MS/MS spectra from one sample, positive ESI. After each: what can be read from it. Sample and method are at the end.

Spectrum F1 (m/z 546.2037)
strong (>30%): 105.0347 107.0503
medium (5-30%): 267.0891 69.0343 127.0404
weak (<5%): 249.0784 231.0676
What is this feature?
By mass alone: 107.0503 C7H7O+. Ranked ion formulas (unconfirmed): C20H36NO16+ 0.31. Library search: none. Retention time: 5.5 min.

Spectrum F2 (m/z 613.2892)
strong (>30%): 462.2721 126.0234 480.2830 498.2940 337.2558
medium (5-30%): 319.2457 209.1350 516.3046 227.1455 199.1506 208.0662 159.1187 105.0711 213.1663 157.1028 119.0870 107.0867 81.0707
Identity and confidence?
[M+NH4]+ of C26H45NO10S2; a weak lead is 3-Sulfocholyltaurine, CC(CCC(=O)NCCS(=O)(=O)O)C1CCC2C3C(O)CC4CC(OS(=O)(=O)O)CCC4(C)C3CC(O)C12C or something close to it. Class: Steroids and steroid derivatives. Retention time: 5.5 min.
Candidates for C26H45NO10S2 [M+NH4]+, with the chance of each: 3-Sulfocholyltaurine, CC(CCC(=O)NCCS(=O)(=O)O)C1CCC2C3C(O)CC4CC(OS(=O)(=O)O)CCC4(C)C3CC(O)C12C 26% | CC(CCC(=O)NCCS(=O)(=O)O)C1CCC2C3C(OS(=O)(=O)O)CC4CC(O)CCC4(C)C3CC(O)C12C 16% | something else 58%
Peak assignments: 81.0707: C6H9+ | 105.0711: C8H9+ | 107.0867: C8H11+ | 119.0870: C9H11+ | 126.0234: C2H8NO3S+ | 199.1506: C12H23S+ | 209.1350: C13H21S+ | 213.1663: C13H25S+ | 227.1455: C13H23OS+ | 498.2940: C23H48NO6S2+

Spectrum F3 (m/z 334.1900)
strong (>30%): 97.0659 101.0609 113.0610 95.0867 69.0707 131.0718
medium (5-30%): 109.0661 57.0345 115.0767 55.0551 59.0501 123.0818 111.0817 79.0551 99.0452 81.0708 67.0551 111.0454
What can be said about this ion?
By mass alone: 123.0818 C8H11O+, 115.0767 C6H11O2+, 113.0610 C6H9O2+, 111.0817 C7H11O+, 111.0454 C6H7O2+, 109.0661 C7H9O+, 101.0609 C5H9O2+, 99.0452 C5H7O2+, 97.0659 C6H9O+, 95.0867 C7H11+, 81.0708 C6H9+, 79.0551 C6H7+, 69.0707 C5H9+, 67.0551 C5H7+, 59.0501 C3H7O+, 57.0345 C3H5O+, 55.0551 C4H7+. No formula scored well. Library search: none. Retention time: 5.5 min.

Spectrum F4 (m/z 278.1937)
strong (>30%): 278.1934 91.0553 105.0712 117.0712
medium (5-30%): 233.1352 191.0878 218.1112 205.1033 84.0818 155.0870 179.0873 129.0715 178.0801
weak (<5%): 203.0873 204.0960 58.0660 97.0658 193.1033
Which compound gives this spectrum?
Ion C17H28NS+, likely [M+H]+ of C17H27NS; structure open. This scan alone may not settle the call. Retention time: 5.5 min.
Peak assignments: 58.0660: C3H8N+ | 84.0818: C5H10N+ | 91.0553: C7H7+ | 105.0712: C8H9+ | 117.0712: C9H9+ | 191.0878: C12H15S+ | 193.1033: C12H17S+ | 205.1033: C13H17S+ | 233.1352: C15H21S+ | 278.1934: C17H28NS+ (precursor)

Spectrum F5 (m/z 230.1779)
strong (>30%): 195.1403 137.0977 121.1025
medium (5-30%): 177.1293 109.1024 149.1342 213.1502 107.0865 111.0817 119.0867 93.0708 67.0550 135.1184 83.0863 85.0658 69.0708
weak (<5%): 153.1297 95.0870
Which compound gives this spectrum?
Neutral losses: NH3 to 213.1502, H2O + NH3 to 195.1403. By mass alone: 111.0817 C7H11O+, 109.1024 C8H13+, 85.0658 C5H9O+, 69.0708 C5H9+. No formula scored well. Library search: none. Retention time: 5.5 min.

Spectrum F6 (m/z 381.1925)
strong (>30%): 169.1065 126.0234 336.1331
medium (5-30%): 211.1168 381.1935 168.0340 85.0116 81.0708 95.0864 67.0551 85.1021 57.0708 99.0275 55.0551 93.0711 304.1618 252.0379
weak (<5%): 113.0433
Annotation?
Ion formula probably C18H30NaO7+. Another ion of the same compound would help confirm this. Much of the strong signal is not assigned to this ion. Retention time: 5.5 min.

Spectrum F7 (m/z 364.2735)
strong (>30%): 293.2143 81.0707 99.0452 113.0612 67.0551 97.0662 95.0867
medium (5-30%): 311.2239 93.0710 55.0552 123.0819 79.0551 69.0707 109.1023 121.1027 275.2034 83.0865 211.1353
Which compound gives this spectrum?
Ion formula probably C18H38NO6+. Another ion of the same compound would help confirm this. Retention time: 5.5 min.
Peak assignments: 55.0552: C4H7+ | 67.0551: C5H7+ | 69.0707: C5H9+ | 79.0551: C6H7+ | 81.0707: C6H9+ | 83.0865: C6H11+ | 93.0710: C7H9+ | 95.0867: C7H11+ | 97.0662: C6H9O+ | 99.0452: C5H7O2+ | 109.1023: C8H13+ | 113.0612: C6H9O2+ | 121.1027: C9H13+ | 123.0819: C8H11O+ | 311.2239: C18H31O4+

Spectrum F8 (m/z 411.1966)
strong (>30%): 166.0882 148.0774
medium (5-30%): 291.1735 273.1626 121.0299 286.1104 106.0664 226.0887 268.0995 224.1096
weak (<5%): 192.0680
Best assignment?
Ion formula probably C19H32NaO8+. Another ion of the same compound would help confirm this. Much of the strong signal is not assigned to this ion. Retention time: 5.5 min.

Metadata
Organism or sample type: Mus musculus
Instrument: Q Exactive
Dataset: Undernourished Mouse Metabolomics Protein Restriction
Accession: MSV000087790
